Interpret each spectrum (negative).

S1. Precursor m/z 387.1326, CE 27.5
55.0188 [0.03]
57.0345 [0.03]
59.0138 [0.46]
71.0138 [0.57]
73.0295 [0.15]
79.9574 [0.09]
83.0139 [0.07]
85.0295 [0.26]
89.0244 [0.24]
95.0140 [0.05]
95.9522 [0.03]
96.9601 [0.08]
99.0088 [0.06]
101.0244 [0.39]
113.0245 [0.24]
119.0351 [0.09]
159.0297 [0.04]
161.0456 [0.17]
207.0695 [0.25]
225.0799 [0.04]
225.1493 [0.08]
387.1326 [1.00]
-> Neutral losses: C6H12O6 to 207.0695. By mass alone: 113.0245 C5H5O3-, 101.0244 C4H5O3-, 99.0088 C4H3O3-, 95.0140 C5H3O2-, 89.0244 C3H5O3-, 85.0295 C4H5O2-, 83.0139 C4H3O2-, 73.0295 C3H5O2-, 71.0138 C3H3O2-, 59.0138 C2H3O2-, 57.0345 C3H5O-, 55.0188 C3H3O-. Commonly read as 113.0245 (hexuronic acid or hexose fragment), 89.0244 (lactate), though other structures fit.

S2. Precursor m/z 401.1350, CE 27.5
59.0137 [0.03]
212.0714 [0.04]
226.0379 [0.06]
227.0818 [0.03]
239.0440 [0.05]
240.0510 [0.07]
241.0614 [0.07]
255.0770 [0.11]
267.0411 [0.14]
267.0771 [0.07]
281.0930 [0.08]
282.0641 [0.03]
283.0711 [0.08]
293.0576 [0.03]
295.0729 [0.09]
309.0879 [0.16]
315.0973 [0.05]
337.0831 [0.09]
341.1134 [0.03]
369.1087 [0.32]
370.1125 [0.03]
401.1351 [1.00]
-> Likely formula C20H22N2O7 ([M-H]-, ion C20H21N2O7-).

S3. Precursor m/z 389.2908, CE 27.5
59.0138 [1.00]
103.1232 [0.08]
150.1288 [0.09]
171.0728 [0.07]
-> Likely formula C21H42O6 ([M-H]-, ion C21H41O6-).
Peaks:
- 59.0138 = C2H3O2-

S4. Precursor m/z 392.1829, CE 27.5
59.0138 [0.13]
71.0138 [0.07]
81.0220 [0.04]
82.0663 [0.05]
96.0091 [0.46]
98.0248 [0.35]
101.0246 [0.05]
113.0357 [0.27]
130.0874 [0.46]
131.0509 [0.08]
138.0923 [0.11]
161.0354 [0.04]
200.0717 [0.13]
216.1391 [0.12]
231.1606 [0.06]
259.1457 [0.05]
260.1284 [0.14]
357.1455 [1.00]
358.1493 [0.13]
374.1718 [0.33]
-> Tentatively Asp-Phe-Ile, CCC(C)C(NC(=O)C(Cc1ccccc1)NC(=O)C(N)CC(=O)O)C(=O)O or a related isomer (C19H27N3O6, [M-H]-).
Peaks:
- 59.0138 = C2H3O2-
- 71.0138 = C3H3O2-
- 82.0663 = C5H8N-
- 96.0091 = C4H2NO2-
- 98.0248 = C4H4NO2-
- 101.0246 = C4H5O3-
- 113.0357 = C4H5N2O2-
- 130.0874 = C6H12NO2-
- 131.0509 = C9H7O-
- 138.0923 = C8H12NO-
- 161.0354 = C8H5N2O2-
- 200.0717 = C12H10NO2-
- 216.1391 = C14H18NO-
- 259.1457 = C15H19N2O2-
- 357.1455 = C19H21N2O5- (loss of H2O + NH3)
Ranked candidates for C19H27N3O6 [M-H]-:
- Asp-Phe-Leu, CC(C)CC(NC(=O)C(Cc1ccccc1)NC(=O)C(N)CC(=O)O)C(=O)O (30%)
- Asp-Phe-Ile, CCC(C)C(NC(=O)C(Cc1ccccc1)NC(=O)C(N)CC(=O)O)C(=O)O (18%)
- other (52%)

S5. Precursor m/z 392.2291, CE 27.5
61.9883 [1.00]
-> Ion formula probably C18H34NO8-.

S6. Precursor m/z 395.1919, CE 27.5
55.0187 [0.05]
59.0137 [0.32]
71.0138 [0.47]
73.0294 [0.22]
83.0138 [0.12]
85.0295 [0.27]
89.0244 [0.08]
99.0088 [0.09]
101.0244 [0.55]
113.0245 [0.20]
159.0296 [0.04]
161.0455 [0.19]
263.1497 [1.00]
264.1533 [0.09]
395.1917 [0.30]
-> Likely formula C17H32O10 ([M-H]-, ion C17H31O10-).
Peaks:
- 55.0187 = C3H3O-
- 59.0137 = C2H3O2-
- 71.0138 = C3H3O2-
- 73.0294 = C3H5O2-
- 83.0138 = C4H3O2-
- 85.0295 = C4H5O2-
- 89.0244 = C3H5O3-
- 99.0088 = C4H3O3-
- 101.0244 = C4H5O3-
- 113.0245 = C5H5O3-
- 159.0296 = C6H7O5-
- 161.0455 = C6H9O5-
- 395.1917 = C17H31O10- (precursor)

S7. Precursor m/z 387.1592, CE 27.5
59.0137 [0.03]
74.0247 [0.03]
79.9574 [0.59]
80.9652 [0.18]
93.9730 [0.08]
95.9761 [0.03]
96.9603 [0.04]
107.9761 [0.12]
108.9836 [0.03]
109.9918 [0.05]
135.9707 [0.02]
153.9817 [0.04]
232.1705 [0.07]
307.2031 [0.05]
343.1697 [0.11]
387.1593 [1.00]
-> Formula candidates: C17H27N2O6S-, score 0.10. Neutral losses: CO2 to 343.1697. By mass alone: 74.0247 C2H4NO2-.

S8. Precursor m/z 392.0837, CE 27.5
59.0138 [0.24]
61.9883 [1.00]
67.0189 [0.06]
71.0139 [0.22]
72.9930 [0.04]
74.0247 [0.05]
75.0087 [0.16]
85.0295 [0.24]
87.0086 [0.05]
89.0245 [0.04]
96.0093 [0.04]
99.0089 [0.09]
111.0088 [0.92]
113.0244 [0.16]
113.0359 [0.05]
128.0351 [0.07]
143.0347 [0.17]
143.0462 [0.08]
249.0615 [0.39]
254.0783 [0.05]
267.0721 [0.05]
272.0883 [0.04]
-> By mass alone: 143.0462 C5H7N2O3-, 128.0351 C5H6NO3-, 113.0244 C5H5O3-, 111.0088 C5H3O3-, 99.0089 C4H3O3-, 85.0295 C4H5O2-, 75.0087 C2H3O3-, 74.0247 C2H4NO2-, 71.0139 C3H3O2-, 67.0189 C4H3O-, 59.0138 C2H3O2-. Commonly read as 113.0244 (hexuronic acid or hexose fragment), though other structures fit.

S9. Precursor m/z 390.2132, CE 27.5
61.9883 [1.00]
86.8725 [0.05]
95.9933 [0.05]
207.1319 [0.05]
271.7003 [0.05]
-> Ion formula probably C18H32NO8-.

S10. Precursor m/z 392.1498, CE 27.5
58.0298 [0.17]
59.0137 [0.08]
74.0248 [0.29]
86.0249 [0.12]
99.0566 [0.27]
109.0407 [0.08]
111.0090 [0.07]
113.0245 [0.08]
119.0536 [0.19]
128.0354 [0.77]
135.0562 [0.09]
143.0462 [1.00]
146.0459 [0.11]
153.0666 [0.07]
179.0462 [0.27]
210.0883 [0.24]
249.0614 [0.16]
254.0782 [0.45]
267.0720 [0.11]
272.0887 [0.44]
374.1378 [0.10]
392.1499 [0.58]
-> Tentatively NC(CCC(=O)NC(CSCCCCCO)C(=O)NCC(=O)O)C(=O)O or a related isomer (C15H27N3O7S, [M-H]-).
Peaks:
- 58.0298 = C2H4NO-
- 59.0137 = C2H3O2-
- 74.0248 = C2H4NO2-
- 86.0249 = C3H4NO2-
- 99.0566 = C4H7N2O-
- 109.0407 = C5H5N2O-
- 111.0090 = C5H3O3-
- 113.0245 = C5H5O3-
- 119.0536 = C5H11OS-
- 128.0354 = C5H6NO3-
- 135.0562 = C7H7N2O-
- 143.0462 = C5H7N2O3-
- 146.0459 = C5H8NO4-
- 153.0666 = C7H9N2O2-
- 179.0462 = C8H7N2O3-
- 210.0883 = C9H12N3O3-
- 249.0614 = C7H11N3O7-•
- 254.0782 = C10H12N3O5-
- 272.0887 = C10H14N3O6-
- 392.1499 = C15H26N3O7S- (precursor)

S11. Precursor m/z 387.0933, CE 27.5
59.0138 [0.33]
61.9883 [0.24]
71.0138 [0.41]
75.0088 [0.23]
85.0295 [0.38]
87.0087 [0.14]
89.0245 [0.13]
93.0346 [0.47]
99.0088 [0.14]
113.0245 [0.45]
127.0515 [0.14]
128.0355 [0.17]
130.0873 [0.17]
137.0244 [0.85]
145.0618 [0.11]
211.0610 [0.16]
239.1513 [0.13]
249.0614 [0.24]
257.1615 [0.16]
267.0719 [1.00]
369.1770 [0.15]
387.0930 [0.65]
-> Ion formula C16H19O11-; adduct and structure open. Likely class: Organooxygen compounds.
Peaks:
- 59.0138 = C2H3O2-
- 71.0138 = C3H3O2-
- 75.0088 = C2H3O3-
- 85.0295 = C4H5O2-
- 87.0087 = C3H3O3-
- 89.0245 = C3H5O3-
- 93.0346 = C6H5O-
- 99.0088 = C4H3O3-
- 113.0245 = C5H5O3-
- 137.0244 = C7H5O3-
- 211.0610 = C10H11O5-
- 249.0614 = C9H13O8-
- 387.0930 = C16H19O11- (precursor)

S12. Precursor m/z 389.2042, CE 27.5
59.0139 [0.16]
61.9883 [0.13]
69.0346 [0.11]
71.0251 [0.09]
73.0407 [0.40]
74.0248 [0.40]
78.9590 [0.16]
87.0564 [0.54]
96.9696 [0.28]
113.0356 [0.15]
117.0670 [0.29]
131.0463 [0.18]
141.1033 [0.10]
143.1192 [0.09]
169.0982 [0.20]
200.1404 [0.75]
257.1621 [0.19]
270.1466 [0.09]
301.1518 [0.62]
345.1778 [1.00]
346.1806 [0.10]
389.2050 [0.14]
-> Formula candidates: C16H29N4O7-, score 0.23. Neutral losses: C5H8O4 to 257.1621. By mass alone: 143.1192 C7H15N2O-, 141.1033 C7H13N2O-, 117.0670 C4H9N2O2-, 113.0356 C4H5N2O2-, 87.0564 C3H7N2O-, 74.0248 C2H4NO2-, 73.0407 C2H5N2O-, 71.0251 C2H3N2O-, 69.0346 C4H5O-, 59.0139 C2H3O2-. Commonly read as 74.0248 (glycinate), though other structures fit.

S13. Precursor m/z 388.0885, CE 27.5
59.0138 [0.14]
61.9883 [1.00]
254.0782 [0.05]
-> Ion formula probably C15H18NO11-.
Peaks:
- 59.0138 = C2H3O2-

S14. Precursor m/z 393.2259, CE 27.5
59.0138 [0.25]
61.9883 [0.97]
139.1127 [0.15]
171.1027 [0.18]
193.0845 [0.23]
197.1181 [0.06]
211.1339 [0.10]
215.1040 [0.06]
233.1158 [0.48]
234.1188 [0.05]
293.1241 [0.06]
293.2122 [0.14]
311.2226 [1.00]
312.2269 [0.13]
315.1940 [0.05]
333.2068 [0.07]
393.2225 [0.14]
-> By mass alone: 59.0138 C2H3O2-.

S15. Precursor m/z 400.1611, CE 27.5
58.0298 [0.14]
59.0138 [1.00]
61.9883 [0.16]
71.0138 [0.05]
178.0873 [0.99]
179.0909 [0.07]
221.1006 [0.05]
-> Ion formula probably C18H26NO9-.
Peaks:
- 58.0298 = C2H4NO-
- 59.0138 = C2H3O2-
- 71.0138 = C3H3O2-
- 178.0873 = C10H12NO2-

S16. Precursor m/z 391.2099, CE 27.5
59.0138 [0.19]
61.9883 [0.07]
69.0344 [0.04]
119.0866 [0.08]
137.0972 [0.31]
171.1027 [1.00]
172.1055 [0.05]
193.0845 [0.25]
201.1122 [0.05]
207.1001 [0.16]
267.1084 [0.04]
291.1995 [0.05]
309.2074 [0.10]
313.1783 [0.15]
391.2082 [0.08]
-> By mass alone: 137.0972 C9H13O-, 119.0866 C9H11-, 59.0138 C2H3O2-.

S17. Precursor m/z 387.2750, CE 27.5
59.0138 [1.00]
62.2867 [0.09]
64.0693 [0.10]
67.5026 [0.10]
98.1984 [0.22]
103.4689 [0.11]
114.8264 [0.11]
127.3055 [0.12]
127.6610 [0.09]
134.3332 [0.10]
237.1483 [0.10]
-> Likely formula C21H40O6 ([M-H]-, ion C21H39O6-).
Peaks:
- 59.0138 = C2H3O2-

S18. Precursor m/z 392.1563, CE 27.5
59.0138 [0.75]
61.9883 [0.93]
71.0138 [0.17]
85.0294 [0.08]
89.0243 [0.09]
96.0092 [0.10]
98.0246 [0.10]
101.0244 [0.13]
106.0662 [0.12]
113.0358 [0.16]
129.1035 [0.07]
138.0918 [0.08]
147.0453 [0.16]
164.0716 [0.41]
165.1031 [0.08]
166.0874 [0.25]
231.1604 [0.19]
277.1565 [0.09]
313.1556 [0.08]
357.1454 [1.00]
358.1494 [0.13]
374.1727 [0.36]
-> Ion formula probably C16H26NO10-.
Peaks:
- 59.0138 = C2H3O2-
- 71.0138 = C3H3O2-
- 85.0294 = C4H5O2-
- 89.0243 = C3H5O3-
- 96.0092 = C4H2NO2-
- 98.0246 = C4H4NO2-
- 101.0244 = C4H5O3-
- 106.0662 = C7H8N-
- 147.0453 = C9H7O2-
- 164.0716 = C9H10NO2-
- 166.0874 = C9H12NO2-
- 231.1604 = C12H23O4-

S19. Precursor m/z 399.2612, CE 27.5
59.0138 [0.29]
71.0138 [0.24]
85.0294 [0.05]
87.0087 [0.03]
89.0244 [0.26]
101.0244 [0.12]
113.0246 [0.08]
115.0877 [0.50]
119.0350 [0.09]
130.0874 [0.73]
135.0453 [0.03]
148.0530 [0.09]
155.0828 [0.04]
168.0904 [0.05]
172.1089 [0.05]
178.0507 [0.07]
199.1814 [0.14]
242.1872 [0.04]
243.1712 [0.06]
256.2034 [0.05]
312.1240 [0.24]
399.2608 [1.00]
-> Formula candidates: C19H35N4O5-, score 0.38. By mass alone: 155.0828 C7H11N2O2-, 130.0874 C6H12NO2-, 115.0877 C5H11N2O-, 113.0246 C5H5O3-, 101.0244 C4H5O3-, 89.0244 C3H5O3-, 85.0294 C4H5O2-, 71.0138 C3H3O2-, 59.0138 C2H3O2-. Commonly read as 89.0244 (lactate), though other structures fit.

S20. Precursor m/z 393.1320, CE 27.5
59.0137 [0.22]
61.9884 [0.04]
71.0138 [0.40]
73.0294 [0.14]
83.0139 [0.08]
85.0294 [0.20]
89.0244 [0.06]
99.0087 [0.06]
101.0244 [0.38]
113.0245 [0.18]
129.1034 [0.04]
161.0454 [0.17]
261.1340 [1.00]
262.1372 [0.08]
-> By mass alone: 113.0245 C5H5O3-, 101.0244 C4H5O3-, 99.0087 C4H3O3-, 89.0244 C3H5O3-, 85.0294 C4H5O2-, 83.0139 C4H3O2-, 73.0294 C3H5O2-, 71.0138 C3H3O2-, 59.0137 C2H3O2-. Commonly read as 113.0245 (hexuronic acid or hexose fragment), though other structures fit.

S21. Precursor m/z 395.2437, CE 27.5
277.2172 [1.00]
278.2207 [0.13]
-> Ion formula probably C22H35O6-.
Peaks:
- 277.2172 = C18H29O2-

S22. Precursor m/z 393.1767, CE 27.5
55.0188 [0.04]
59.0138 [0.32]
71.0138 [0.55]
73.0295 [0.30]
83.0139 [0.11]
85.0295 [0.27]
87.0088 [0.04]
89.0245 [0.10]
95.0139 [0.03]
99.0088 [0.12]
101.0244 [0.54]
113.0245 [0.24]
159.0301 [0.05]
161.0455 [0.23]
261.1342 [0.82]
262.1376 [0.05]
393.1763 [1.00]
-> Likely formula C17H30O10 ([M-H]-, ion C17H29O10-). Likely class: Fatty Acyls.
Peaks:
- 55.0188 = C3H3O-
- 59.0138 = C2H3O2-
- 71.0138 = C3H3O2-
- 73.0295 = C3H5O2-
- 83.0139 = C4H3O2-
- 85.0295 = C4H5O2-
- 87.0088 = C3H3O3-
- 89.0245 = C3H5O3-
- 95.0139 = C5H3O2-
- 99.0088 = C4H3O3-
- 101.0244 = C4H5O3-
- 113.0245 = C5H5O3-
- 159.0301 = C6H7O5-
- 161.0455 = C6H9O5-
- 393.1763 = C17H29O10- (precursor)

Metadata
Source given for the study: Lycium chinense
Acquired on: Q Exactive
Dataset: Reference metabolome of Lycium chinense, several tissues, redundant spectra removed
